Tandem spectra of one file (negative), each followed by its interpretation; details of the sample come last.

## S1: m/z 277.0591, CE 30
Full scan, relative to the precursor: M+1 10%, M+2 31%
113.0719:5[C5H9N2O-] 128.0350:100[C5H6NO3-] 148.0433:53 167.0821:12[C8H11N2O2-] 215.0852:13 241.0644:17 259.0752:23
-> [M+Cl]- of C10H14N2O5, probably Thymidine, Cc1cn(C2CC(O)C(CO)O2)c(=O)[nH]c1=O. Retention 1.7 min.
Candidates for C10H14N2O5 [M+Cl]-, with the chance of each: 0.87 Thymidine, Cc1cn(C2CC(O)C(CO)O2)c(=O)[nH]c1=O | 0.13 other

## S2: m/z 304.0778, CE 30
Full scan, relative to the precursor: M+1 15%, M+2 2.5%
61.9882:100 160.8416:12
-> Tentative formulas, best first: C10H14N3O8- 0.49. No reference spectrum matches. Retention 1.7 min.

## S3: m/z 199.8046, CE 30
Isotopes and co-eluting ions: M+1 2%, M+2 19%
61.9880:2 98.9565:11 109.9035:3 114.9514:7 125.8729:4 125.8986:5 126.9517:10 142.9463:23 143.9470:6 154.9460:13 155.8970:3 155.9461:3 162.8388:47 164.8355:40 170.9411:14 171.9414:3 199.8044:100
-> Likely inorganic or metal-containing ion. Retention 1.7 min.

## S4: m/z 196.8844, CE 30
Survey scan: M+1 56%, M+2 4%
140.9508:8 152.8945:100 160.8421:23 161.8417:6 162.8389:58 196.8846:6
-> Likely inorganic or metal-containing ion. Retention 1.7 min.

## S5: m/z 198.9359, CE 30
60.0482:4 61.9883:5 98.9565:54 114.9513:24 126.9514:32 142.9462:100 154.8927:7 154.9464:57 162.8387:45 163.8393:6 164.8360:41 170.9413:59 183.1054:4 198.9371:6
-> Likely inorganic or metal-containing ion. Retention 1.7 min.

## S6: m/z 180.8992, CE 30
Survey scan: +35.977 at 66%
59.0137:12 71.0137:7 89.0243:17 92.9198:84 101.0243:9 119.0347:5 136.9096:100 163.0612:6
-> Likely inorganic or metal-containing ion. Retention 1.7 min.

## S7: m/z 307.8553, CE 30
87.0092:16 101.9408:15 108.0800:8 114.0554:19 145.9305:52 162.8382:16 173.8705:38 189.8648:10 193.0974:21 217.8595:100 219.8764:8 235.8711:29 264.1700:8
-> Likely inorganic or metal-containing ion. Retention 1.7 min.

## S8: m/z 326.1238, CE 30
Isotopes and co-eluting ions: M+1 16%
101.0242:9[C4H5O3-] 136.9093:51 146.9385:5 164.0712:100[C9H10NO2-] 180.9000:11
-> Ion formula probably C15H20NO7-. Retention 1.7 min.
Candidates for C15H21NO7 [M-H]-, with the chance of each: 0.08 O=c1cc2c(c(OC3OC(CO)C(O)C(O)C3O)[nH]1)CCCC2 | 0.05 O=c1[nH]c(OC2OC(CO)C(O)C(O)C2O)cc2c1CCCC2 | 0.04 O=c1cc(OC2OC(CO)C(O)C(O)C2O)[nH]c2c1CCCC2 | 0.83 other

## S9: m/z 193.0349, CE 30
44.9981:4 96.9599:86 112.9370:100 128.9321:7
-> Ion formula probably C6H9O7-. Some main peaks are unassigned, so the spectrum may be mixed. The spectrum may be mixed. Retention 1.7 min.

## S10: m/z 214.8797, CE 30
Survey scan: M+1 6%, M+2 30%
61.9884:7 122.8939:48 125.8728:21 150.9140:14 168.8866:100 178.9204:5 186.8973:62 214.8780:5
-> Likely inorganic or metal-containing ion. Retention 1.7 min.

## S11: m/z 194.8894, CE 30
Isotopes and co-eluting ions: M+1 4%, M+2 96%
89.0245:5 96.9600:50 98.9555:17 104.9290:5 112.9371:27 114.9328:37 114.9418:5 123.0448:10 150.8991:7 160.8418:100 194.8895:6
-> Likely inorganic or metal-containing ion. Retention 1.7 min.

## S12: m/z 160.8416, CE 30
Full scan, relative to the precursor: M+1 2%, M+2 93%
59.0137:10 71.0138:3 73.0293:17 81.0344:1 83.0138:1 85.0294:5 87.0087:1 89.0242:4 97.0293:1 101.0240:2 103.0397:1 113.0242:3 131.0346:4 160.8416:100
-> Formula: undetermined. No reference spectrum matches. Retention 1.7 min.

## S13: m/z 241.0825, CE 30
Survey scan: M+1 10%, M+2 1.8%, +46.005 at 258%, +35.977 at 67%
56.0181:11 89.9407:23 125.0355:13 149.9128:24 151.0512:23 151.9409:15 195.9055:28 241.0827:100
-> Tentatively Thymidine, Cc1cn(C2CC(O)C(CO)O2)c(=O)[nH]c1=O (C10H14N2O5, [M-H]-). Retention 1.7 min.

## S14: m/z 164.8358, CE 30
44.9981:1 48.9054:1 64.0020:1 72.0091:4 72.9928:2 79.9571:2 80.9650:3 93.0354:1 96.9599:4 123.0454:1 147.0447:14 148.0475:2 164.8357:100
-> Formula: undetermined. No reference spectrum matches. Retention 1.7 min.

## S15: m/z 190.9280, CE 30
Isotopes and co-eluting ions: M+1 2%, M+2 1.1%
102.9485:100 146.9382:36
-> Likely inorganic or metal-containing ion. Retention 1.7 min.

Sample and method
Organism: Mus musculus
MS platform: Thermo Orbitrap Exploris 120
Study design: Young mice were gavaged with sodium fluoride at low or high dose or with saline for 8 weeks to test how fluoride affects the intestinal barrier and gut microbiota. Ileal contents were profiled by untargeted metabolomics to link metabolite changes to barrier and cytoskeleton effects.
Sample: time: 8 weeks; material: ileal contents; dose: 12 mg/kg; extract: 80% methanol-water; strain: C57BL/6J; treatment: sodium fluoride (gavage)
Project: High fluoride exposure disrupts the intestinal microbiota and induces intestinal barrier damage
